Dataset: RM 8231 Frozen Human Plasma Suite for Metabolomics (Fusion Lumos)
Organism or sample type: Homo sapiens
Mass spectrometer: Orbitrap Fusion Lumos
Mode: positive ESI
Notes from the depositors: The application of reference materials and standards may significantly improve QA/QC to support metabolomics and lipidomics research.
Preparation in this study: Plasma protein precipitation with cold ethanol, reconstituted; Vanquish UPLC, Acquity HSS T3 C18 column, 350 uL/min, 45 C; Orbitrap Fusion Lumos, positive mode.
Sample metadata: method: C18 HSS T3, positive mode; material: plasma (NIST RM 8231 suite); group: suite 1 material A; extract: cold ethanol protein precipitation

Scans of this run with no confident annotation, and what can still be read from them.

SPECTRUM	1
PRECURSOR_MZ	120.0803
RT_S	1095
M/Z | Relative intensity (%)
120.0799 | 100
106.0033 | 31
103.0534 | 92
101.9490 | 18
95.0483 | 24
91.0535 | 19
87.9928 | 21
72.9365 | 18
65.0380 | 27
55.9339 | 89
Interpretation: The ion is C8H10N+.

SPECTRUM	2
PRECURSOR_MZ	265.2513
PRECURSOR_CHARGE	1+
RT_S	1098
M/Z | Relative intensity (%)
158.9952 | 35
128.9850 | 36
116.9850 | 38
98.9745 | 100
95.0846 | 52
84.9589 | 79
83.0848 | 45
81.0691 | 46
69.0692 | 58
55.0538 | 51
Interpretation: The ion is C18H33O+. Some main peaks are unassigned, so the spectrum may be mixed.

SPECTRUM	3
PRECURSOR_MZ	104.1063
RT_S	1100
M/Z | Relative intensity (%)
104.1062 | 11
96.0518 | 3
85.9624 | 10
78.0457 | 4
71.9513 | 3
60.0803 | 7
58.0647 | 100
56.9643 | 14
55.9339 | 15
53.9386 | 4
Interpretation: [M]+ of C5H14NO; best candidate, uncertain: Choline, C[N+](C)(C)CCO. The call may need more than this one scan. (p = 0.55).
Assigned peaks: 58.0647 C3H8N+; 60.0803 C3H10N+; 104.1062 C5H14NO+ (precursor)
Ranked candidates for C5H14NO [M]+: Choline, C[N+](C)(C)CCO 55%; not listed 45%

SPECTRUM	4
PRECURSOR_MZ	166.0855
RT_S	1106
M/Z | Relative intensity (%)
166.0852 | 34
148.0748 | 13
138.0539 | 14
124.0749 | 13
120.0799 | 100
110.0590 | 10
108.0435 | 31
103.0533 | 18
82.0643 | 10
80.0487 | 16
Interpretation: The ion is C9H12NO2+. A better scan would help confirm this. (p = 0.97).
Assigned peaks: 80.0487 C5H6N+; 82.0643 C5H8N+; 103.0533 C8H7+; 108.0435 C6H6NO+; 110.0590 C6H8NO+; 120.0799 C8H10N+; 124.0749 C7H10NO+; 138.0539 C7H8NO2+; 148.0748 C9H10NO+; 166.0852 C9H12NO2+ (precursor)

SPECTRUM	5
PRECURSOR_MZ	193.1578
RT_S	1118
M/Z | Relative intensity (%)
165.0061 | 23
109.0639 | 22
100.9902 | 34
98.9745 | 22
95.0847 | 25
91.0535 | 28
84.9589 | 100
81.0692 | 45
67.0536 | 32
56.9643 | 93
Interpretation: The ion is C13H21O+.

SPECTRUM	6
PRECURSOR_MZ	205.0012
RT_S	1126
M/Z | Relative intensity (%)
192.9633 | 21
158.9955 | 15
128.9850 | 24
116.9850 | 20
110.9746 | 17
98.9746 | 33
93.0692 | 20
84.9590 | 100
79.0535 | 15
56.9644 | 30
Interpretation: Probably not a sample metabolite as such: calcium adduct ion, CaC5H9O6+. (p = 0.67)

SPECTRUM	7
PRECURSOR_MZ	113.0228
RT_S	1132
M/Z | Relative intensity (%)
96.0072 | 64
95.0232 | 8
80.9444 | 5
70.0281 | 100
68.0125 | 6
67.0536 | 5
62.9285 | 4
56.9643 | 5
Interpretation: Best ion formula, uncertain: C5H5O3+. Some main peaks are unassigned, so the spectrum may be mixed.

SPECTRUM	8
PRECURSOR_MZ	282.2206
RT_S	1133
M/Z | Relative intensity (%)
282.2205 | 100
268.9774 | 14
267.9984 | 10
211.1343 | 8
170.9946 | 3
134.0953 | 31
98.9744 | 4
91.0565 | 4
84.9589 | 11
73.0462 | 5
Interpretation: The ion is C20H28N+.

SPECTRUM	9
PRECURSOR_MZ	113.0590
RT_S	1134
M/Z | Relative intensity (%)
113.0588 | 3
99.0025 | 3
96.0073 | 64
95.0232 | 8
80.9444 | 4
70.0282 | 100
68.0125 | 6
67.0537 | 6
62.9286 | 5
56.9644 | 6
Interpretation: Best ion formula, uncertain: C6H9O2+. Some main peaks are unassigned, so the spectrum may be mixed.

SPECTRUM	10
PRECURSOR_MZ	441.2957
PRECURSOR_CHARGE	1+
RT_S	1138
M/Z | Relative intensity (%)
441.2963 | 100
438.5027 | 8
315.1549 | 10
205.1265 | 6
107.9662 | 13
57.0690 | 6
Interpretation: Best ion formula, uncertain: C26H42NaO4+.

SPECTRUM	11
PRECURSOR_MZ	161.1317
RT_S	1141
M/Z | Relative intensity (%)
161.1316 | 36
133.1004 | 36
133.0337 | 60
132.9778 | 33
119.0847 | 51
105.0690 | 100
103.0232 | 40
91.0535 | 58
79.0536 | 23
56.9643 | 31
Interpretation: The ion is C12H17+.

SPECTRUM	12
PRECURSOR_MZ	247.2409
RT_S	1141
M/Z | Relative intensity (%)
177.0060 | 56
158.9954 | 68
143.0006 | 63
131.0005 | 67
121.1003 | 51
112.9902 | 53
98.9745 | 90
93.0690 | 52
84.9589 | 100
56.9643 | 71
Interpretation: Best ion formula, uncertain: C18H31+. Possibly formed in the source. Some main peaks are unassigned, so the spectrum may be mixed.

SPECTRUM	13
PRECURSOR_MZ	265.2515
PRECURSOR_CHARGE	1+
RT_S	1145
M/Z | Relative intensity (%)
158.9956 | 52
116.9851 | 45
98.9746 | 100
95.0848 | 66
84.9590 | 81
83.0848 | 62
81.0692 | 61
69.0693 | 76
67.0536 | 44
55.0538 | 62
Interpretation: The ion is C18H33O+.

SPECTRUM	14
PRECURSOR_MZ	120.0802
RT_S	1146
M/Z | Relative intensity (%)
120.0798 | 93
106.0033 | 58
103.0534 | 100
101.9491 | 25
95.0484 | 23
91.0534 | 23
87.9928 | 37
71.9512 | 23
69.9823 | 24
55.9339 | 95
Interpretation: The ion is C8H10N+. Some main peaks are unassigned, so the spectrum may be mixed.

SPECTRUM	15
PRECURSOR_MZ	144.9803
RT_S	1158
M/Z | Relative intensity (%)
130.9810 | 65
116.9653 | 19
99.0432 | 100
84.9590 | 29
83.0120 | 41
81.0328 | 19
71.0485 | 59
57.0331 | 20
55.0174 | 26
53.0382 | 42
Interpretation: Losses from the precursor: C2H4O2 to 84.9590. Small ions: 83.0120 C4H3O2+.

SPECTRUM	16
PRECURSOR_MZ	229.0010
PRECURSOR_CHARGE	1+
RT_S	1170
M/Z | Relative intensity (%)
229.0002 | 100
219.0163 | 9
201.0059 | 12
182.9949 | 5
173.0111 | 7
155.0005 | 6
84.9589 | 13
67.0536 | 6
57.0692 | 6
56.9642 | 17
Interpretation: Losses from the precursor: CO to 201.0059, CH2O2 to 182.9949, C2H2O3 to 155.0005.

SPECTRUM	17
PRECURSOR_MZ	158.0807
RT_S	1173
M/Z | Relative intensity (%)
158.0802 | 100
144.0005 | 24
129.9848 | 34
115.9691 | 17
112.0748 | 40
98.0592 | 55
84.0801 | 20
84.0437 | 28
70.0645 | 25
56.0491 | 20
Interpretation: Best ion formula, uncertain: C7H12NO3+. (p = 0.58).
Assigned peaks: 56.0491 C3H6N+; 70.0645 C4H8N+; 84.0437 C4H6NO+; 84.0801 C5H10N+; 98.0592 C5H8NO+; 112.0748 C6H10NO+; 158.0802 C7H12NO3+ (precursor)
Ranked candidates for C7H11NO3 [M+H]+: N-acetylproline, CC(=O)N1CCCC1C(=O)O 21%; not listed 79%

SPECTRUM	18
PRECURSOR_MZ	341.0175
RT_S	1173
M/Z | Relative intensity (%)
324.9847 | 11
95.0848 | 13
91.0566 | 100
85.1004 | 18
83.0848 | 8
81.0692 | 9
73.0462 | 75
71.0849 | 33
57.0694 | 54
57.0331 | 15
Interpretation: Reads as metal adduct ion. (p = 0.82)

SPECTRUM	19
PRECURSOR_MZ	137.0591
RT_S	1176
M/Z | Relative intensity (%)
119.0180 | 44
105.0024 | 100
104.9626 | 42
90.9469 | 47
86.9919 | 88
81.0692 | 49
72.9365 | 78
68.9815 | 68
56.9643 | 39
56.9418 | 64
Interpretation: The ion is C8H9O2+. This ion alone may not settle the call. Some main peaks are unassigned, so the spectrum may be mixed.

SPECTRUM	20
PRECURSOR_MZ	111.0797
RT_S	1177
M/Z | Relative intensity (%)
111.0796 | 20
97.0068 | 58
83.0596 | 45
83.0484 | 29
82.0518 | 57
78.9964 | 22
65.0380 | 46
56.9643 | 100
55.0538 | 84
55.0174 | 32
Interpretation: C7H11O+; most likely C7H10O as [M+H]+. No structure assigned.

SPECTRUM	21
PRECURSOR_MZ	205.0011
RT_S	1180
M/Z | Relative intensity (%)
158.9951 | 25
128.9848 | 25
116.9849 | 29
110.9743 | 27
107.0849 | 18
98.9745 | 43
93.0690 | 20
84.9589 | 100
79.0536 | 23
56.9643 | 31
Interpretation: Probably not a sample metabolite as such: calcium adduct ion, CaC5H9O6+. (p = 0.67)

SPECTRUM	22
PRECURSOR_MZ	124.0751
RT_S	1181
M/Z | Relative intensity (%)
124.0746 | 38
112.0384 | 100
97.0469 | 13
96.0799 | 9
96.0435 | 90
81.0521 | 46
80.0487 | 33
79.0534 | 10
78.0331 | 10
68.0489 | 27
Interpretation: C7H10NO+; most likely C7H9NO as [M+H]+. No structure assigned. (p = 0.72).
Assigned peaks: 68.0489 C4H6N+; 78.0331 C5H4N+; 79.0534 C6H7+; 80.0487 C5H6N+; 96.0435 C5H6NO+; 96.0799 C6H10N+; 124.0746 C7H10NO+ (precursor)

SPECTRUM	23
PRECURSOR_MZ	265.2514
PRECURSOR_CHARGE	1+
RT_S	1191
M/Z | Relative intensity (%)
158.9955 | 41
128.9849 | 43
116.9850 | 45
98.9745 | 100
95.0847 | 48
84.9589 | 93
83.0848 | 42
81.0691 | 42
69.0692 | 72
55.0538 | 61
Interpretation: The ion is C18H33O+. Some main peaks are unassigned, so the spectrum may be mixed.

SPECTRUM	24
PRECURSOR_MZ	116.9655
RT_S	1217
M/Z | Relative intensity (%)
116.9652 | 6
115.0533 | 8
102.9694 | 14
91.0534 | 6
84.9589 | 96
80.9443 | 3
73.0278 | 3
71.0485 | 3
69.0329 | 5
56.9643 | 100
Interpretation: Reads as inorganic or metal-containing ion. (p = 0.80)

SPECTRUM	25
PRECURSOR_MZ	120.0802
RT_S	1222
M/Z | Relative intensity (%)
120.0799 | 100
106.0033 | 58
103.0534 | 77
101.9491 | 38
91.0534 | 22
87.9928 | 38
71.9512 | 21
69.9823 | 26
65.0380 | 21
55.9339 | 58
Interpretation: The ion is C8H10N+.

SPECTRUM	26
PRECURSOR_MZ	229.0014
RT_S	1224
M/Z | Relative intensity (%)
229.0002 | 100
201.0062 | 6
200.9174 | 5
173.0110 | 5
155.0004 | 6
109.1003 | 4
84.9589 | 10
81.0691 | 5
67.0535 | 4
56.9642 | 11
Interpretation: Losses from the precursor: CO to 201.0062, C2H2O3 to 155.0004.

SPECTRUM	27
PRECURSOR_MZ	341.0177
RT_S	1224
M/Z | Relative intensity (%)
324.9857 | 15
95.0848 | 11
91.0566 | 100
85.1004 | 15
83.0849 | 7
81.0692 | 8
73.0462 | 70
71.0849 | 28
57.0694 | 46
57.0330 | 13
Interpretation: Reads as metal adduct ion. (p = 0.82)

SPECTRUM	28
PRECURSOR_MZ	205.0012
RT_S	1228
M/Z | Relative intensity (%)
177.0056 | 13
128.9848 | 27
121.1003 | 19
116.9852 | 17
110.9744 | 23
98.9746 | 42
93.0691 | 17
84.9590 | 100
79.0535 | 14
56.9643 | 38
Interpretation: Probably not a sample metabolite as such: calcium adduct ion, CaC5H9O6+. (p = 0.67)

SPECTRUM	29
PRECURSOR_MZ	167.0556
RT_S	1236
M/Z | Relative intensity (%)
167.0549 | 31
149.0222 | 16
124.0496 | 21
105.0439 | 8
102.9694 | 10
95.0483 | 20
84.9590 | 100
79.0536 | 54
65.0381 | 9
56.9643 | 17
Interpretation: Best ion formula, uncertain: C6H7N4O2+. The call may need more than this one scan.

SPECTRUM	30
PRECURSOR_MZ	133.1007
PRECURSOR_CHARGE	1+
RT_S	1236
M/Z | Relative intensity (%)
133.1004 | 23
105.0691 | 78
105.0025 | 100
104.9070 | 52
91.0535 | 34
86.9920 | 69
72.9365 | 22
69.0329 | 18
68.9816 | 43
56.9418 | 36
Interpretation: The ion is C10H13+. This ion alone may not settle the call. Some main peaks are unassigned, so the spectrum may be mixed.
